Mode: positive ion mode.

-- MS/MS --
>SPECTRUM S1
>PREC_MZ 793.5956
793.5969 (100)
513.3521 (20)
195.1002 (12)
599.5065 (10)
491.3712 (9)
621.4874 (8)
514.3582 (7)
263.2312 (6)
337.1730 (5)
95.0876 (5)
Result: Ion formula probably C48H82NaO7+. A better scan would help confirm this. Retention 10.9 min.

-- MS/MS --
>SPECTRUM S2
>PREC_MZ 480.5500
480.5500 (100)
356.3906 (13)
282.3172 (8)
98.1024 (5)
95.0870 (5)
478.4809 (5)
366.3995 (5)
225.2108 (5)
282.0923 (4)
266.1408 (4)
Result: Ion formula probably C33H70N+. A better scan would help confirm this. Retention 10.9 min.

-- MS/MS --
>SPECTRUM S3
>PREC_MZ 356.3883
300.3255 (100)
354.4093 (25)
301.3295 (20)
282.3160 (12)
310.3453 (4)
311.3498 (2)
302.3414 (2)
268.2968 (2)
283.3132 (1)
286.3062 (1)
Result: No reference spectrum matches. Formula candidates: C23H50NO+, score 0.64. The first would be C23H49NO as [M+H]+. Under C23H50NO+: peaks explained: 300.3255 C19H42NO+, 282.3160 C19H40N+. Neutral losses: C4H8 to 300.3255. Retention 11.0 min.

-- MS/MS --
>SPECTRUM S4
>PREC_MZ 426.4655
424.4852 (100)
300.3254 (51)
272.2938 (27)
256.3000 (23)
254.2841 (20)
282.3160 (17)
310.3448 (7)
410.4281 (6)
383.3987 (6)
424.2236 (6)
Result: Ion formula probably C28H60NO+. A better scan would help confirm this. Retention 11.0 min.

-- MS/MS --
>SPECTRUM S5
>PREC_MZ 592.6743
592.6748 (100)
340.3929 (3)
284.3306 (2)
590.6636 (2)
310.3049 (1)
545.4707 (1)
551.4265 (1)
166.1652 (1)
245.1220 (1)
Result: Ion C41H86N+, likely [M+H]+ of C41H85N; structure open. Estimated probability 0.71. Retention 11.0 min.
Chance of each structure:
- N-methyl-N-octadecyldocosan-1-amine, CCCCCCCCCCCCCCCCCCCCCCN(C)CCCCCCCCCCCCCCCCCC as [M+H]+ 0.50
- butyl-methyl-dioctadecylazanium, CCCCCCCCCCCCCCCCCC[N+](C)(CCCC)CCCCCCCCCCCCCCCCCC as [M]+ 0.04
- other 0.46
Fragment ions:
- 592.6748 C41H86N+ precursor
- 340.3929 C23H50N+
- 284.3306 C19H42N+

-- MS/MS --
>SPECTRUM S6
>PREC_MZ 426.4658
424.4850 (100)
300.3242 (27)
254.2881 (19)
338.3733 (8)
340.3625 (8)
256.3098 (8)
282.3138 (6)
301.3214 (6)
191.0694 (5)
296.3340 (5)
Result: Ion formula probably C28H60NO+. A better scan would help confirm this. Much of the strong signal is not assigned to this ion. Retention 11.1 min.

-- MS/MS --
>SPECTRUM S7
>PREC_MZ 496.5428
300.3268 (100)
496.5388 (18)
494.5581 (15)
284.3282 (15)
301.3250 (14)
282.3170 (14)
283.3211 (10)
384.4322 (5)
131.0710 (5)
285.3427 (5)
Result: The ion is C33H70NO+. A better scan would help confirm this. Estimated probability 0.96. Retention 11.1 min.
Fragment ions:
- 300.3268 C19H42NO+
- 282.3170 C19H40N+

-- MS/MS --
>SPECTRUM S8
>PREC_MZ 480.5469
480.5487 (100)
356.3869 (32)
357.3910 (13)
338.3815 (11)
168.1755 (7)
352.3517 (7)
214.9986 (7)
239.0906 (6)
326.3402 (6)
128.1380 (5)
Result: Ion formula probably C33H70N+. A better scan would help confirm this. Retention 11.2 min.

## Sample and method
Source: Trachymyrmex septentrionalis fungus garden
MS platform: maXis
Extract: dichloromethane:methanol 2:1
Material: fungus garden
Method: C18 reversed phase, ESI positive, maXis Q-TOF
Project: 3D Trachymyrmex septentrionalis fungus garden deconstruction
